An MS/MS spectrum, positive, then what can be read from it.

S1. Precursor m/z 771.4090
VERY STRONG [above 60% of base peak]:
271.093, 379.188, 397.198
STRONG [25-60%]:
149.092 [C8H14NaO+], 398.202
MEDIUM [5-25%]:
272.097, 380.191
WEAK [below 5%]:
109.100 [C8H13+], 289.102 [C14H18NaO5+], 381.199, 399.207, 415.208
What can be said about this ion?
C44H60NaO10+; most likely C22H30O5 as [2M+Na]+. No structure assigned. Another ion of the same compound would help confirm this. Confidence 0.83. It comes off at 437 s.

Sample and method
Source given for the study: food metagenome
Mass spectrometer: maXis
Preparation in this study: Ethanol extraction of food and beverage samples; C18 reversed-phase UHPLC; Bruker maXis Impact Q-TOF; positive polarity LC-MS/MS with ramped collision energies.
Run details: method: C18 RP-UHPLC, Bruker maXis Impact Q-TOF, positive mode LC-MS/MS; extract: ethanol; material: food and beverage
Study: Global Foodomics dataset 3500
